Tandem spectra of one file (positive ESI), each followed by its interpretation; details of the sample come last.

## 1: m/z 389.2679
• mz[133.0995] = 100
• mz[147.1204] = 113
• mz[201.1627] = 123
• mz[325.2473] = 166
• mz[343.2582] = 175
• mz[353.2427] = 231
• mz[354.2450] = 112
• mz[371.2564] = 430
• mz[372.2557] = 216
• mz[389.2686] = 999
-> The ion is C24H37O4+. Elutes at 327 s.

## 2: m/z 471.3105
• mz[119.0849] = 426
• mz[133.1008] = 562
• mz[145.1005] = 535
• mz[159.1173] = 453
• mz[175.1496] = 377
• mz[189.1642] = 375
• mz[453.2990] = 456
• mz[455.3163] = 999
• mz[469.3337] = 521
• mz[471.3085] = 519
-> The ion is C29H43O5+. Elutes at 317 s.

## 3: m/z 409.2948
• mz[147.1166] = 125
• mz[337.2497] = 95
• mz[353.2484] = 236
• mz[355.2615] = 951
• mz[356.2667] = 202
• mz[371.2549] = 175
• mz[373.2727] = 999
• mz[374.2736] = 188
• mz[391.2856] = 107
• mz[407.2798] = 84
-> [M+H]+ of C24H40O5; probably Muricholic acid, CC(CCC(=O)O)C1CCC2C3C(O)C(O)C4CC(O)CCC4(C)C3CCC12C or a near isomer. Class: Steroids and steroid derivatives. Elutes at 323 s.
Peak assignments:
- 147.1166 C11H15+
- 355.2615 C24H35O2+ (3 H2O lost)
- 373.2727 C24H37O3+ (2 H2O lost)
- 391.2856 C24H39O4+ (H2O lost)
Chance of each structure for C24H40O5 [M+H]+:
- Muricholic acid, CC(CCC(=O)O)C1CCC2C3C(O)C(O)C4CC(O)CCC4(C)C3CCC12C, p=0.18
- 3alpha,11beta,12beta-Trihydroxy-5beta-cholan-24-oic Acid, CC(CCC(=O)O)C1CCC2C3CCC4CC(O)CCC4(C)C3C(O)C(O)C12C, p=0.04
- 3beta,5alpha,6beta-Trihydroxycholan-24-oic Acid, CC(CCC(=O)O)C1CCC2C3CC(O)C4(O)CC(O)CCC4(C)C3CCC12C, p=0.03
- other, p=0.75

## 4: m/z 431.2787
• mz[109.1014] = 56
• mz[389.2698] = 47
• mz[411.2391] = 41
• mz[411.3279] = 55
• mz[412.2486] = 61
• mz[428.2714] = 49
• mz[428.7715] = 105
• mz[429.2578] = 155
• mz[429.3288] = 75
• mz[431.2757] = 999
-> Ion formula probably C24H40NaO5+. A better scan would help confirm this. Elutes at 332 s.

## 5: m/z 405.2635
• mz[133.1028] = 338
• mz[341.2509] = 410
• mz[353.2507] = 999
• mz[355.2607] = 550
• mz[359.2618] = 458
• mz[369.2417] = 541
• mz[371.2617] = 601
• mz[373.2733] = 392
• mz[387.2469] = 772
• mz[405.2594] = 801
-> Neutral losses: 2 H2O to 369.2417. Elutes at 323 s.

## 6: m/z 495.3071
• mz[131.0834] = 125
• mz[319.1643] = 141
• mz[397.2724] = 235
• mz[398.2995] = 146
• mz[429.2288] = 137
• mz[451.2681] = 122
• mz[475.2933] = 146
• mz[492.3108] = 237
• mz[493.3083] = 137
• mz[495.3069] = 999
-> The ion is C29H44NaO5+. This ion alone may not settle the call. Elutes at 331 s.

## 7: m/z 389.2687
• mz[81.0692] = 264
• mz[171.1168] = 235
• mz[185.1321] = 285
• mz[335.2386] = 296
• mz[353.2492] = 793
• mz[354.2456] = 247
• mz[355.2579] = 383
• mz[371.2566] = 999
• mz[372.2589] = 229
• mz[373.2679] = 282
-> The ion is C24H37O4+. Elutes at 323 s.

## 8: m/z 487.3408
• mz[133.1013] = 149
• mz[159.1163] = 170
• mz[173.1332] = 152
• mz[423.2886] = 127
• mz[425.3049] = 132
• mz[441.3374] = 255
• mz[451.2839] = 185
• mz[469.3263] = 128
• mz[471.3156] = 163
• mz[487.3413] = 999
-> The ion is C30H47O5+. Elutes at 328 s.

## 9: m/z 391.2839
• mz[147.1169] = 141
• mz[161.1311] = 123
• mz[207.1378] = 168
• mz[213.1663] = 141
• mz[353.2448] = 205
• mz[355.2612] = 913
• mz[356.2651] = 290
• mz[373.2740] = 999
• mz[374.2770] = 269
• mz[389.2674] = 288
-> The ion is C24H39O4+. A better scan would help confirm this. Elutes at 332 s.
Peak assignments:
- 147.1169 C11H15+
- 207.1378 C13H19O2+
- 355.2612 C24H35O2+ (2 H2O lost)
- 373.2740 C24H37O3+ (H2O lost)
Chance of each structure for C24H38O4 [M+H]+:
- 7alpha-hydroxy-3-oxo-5beta-cholan-24-oate, CC(CCC(=O)O)C1CCC2C3C(O)CC4CC(=O)CCC4(C)C3CCC12C, p=0.06
- 3a,7k-chenodeoxy-cholic-acid, CC(CCC(=O)O)C1CCC2C3C(=O)CC4CC(O)CCC4(C)C3CCC12C, p=0.06
- 12alpha-hydroxy-3-oxo-5beta-cholan-24-oate, CC(CCC(=O)O)C1CCC2C3CCC4CC(=O)CCC4(C)C3CC(O)C12C, p=0.05
- 3beta-Hydroxy-11-oxo-5beta-cholan-24-oic Acid, CC(CCC(=O)O)C1CCC2C3CCC4CC(O)CCC4(C)C3C(=O)CC12C, p=0.04
- other, p=0.79

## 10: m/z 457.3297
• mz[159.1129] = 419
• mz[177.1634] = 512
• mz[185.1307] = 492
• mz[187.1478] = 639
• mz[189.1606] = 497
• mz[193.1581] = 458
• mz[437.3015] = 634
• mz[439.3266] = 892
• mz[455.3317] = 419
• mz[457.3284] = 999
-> The ion is C29H45O4+. A better scan would help confirm this. Elutes at 322 s.

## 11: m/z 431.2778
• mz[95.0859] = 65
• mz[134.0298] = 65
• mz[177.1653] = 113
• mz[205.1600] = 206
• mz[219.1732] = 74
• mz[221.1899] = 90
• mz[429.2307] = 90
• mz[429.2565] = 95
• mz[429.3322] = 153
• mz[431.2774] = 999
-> The ion is C24H40NaO5+. A better scan would help confirm this. Elutes at 316 s.

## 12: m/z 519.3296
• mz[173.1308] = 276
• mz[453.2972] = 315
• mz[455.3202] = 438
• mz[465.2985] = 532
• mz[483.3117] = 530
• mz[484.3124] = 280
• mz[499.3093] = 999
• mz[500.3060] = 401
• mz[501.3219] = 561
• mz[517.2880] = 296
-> The ion is C30H47O7+. A better scan would help confirm this. Elutes at 319 s.

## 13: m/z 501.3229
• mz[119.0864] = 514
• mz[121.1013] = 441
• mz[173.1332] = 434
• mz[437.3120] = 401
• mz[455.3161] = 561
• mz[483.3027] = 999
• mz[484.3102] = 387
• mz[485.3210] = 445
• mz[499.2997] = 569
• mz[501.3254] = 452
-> Ion formula probably C30H45O6+. A better scan would help confirm this. Some main peaks are unassigned, so the spectrum may be mixed. Elutes at 328 s.

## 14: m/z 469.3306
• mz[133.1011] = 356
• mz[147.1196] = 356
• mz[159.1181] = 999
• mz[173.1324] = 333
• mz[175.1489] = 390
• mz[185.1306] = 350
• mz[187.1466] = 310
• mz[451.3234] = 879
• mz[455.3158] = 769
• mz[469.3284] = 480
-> Ion formula probably C30H45O4+. Elutes at 326 s.

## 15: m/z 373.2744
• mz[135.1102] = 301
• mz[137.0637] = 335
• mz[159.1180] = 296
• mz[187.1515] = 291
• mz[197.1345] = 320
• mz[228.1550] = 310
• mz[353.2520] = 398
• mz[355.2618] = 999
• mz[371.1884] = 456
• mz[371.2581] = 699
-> Neutral losses: H2O to 355.2618. Elutes at 328 s.

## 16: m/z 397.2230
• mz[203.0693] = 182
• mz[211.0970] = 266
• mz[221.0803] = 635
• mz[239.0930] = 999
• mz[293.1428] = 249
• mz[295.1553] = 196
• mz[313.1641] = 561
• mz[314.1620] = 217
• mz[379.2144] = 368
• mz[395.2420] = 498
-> Ion formula probably C21H33O7+. A better scan would help confirm this. Elutes at 318 s.

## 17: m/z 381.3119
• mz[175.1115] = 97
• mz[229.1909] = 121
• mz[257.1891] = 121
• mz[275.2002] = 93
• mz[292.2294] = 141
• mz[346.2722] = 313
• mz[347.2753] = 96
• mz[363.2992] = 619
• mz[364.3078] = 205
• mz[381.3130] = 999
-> Ion formula probably C22H41N2O3+. Elutes at 327 s.
Peak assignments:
- 175.1115 C12H15O+
- 229.1909 C12H25N2O2+
- 346.2722 C22H36NO2+ (H2O + NH3 lost)
- 363.2992 C22H39N2O2+ (H2O lost)
- 364.3078 C22H40N2O2+•
- 381.3130 C22H41N2O3+ (precursor)

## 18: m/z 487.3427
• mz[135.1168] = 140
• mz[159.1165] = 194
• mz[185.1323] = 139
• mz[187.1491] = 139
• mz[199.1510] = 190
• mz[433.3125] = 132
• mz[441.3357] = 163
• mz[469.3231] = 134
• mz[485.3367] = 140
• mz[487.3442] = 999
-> The ion is C30H47O5+. Elutes at 324 s.

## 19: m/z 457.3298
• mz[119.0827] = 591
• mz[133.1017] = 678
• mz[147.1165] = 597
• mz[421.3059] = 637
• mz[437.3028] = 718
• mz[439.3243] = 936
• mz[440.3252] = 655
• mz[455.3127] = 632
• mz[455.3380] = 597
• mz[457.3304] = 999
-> Ion formula probably C29H45O4+. Elutes at 324 s.

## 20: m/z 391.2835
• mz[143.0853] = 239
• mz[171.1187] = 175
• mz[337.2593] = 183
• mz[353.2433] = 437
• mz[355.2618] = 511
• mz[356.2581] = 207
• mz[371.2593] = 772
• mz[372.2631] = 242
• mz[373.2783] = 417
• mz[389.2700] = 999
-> C24H39O4+; most likely C24H38O4 as [M+H]+. No structure assigned. Elutes at 326 s.

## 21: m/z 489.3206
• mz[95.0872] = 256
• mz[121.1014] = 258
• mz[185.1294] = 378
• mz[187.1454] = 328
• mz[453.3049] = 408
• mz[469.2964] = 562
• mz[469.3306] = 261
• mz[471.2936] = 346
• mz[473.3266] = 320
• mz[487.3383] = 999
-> Ion formula probably C29H45O6+. Some main peaks are unassigned, so the spectrum may be mixed. Elutes at 320 s.

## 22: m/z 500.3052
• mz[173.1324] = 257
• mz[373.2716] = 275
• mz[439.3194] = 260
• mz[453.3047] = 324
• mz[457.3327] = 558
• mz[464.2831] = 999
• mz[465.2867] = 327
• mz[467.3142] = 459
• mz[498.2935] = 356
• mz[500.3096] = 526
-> Neutral losses: 2 H2O to 464.2831. Low-mass fragments fit 173.1324 C13H17+. Elutes at 316 s.

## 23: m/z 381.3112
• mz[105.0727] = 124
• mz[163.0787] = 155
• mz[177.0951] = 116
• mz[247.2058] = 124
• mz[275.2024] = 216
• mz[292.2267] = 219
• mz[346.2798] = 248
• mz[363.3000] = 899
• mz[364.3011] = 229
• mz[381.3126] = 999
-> Ion formula probably C22H41N2O3+. Elutes at 325 s.

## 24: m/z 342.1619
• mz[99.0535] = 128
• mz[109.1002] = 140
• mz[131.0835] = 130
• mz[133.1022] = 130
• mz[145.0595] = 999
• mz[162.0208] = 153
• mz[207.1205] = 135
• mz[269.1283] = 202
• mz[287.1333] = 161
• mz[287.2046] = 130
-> Low-mass fragments fit 145.0595 C5H9N2O3+, 109.1002 C8H13+. Elutes at 315 s.

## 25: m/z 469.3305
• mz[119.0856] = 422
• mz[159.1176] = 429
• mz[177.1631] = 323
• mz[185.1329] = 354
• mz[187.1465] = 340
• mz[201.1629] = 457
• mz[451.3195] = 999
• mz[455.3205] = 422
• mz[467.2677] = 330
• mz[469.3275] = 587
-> The ion is C30H45O4+. Elutes at 325 s.

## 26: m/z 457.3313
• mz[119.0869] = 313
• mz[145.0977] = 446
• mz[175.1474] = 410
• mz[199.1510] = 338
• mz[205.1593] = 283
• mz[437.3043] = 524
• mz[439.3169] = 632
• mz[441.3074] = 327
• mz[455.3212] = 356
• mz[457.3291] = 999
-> The ion is C29H45O4+. Elutes at 318 s.

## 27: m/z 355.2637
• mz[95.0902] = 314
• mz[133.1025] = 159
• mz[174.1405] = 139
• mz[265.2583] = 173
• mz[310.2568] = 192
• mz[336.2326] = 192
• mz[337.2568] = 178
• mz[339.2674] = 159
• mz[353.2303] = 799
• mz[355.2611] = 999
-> Ion formula probably C24H35O2+. Some main peaks are unassigned, so the spectrum may be mixed. Elutes at 324 s.

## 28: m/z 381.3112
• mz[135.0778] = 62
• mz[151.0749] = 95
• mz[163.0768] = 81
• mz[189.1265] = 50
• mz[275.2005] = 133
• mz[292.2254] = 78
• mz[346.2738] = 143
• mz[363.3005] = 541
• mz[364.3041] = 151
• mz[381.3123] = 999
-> Ion formula probably C22H41N2O3+. Elutes at 328 s.
Peak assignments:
- 151.0749 C9H11O2+
- 189.1265 C13H17O+
- 292.2254 C18H30NO2+ (C4H11NO lost)
- 346.2738 C22H36NO2+ (H2O + NH3 lost)
- 363.3005 C22H39N2O2+ (H2O lost)
- 381.3123 C22H41N2O3+ (precursor)

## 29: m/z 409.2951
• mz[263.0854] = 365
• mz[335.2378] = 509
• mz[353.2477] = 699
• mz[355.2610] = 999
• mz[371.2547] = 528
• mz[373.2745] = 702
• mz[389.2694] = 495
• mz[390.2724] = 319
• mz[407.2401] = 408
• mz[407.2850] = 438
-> The ion is C24H41O5+. A better scan would help confirm this. Elutes at 327 s.

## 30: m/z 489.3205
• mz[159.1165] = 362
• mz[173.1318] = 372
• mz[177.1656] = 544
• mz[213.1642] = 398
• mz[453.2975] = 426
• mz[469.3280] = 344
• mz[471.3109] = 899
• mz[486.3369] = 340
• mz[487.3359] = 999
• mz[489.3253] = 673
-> Neutral losses: H2O to 471.3109, 2 H2O to 453.2975. Low-mass fragments fit 173.1318 C13H17+, 159.1165 C12H15+. Elutes at 321 s.

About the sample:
Organism: Mus musculus
MS platform: maXis
Sample: strain: FVB; time: 4 months; treatment: normal chow diet; material: feces; extract: ethanol-water (9:1); method: reverse phase C18, ESI positive, maXis Impact HD; health: no IgA; antibiotics: none
Data set: Steatohepatitis progresses to cancer via immunosuppression of HCC directed CD8+ T cells
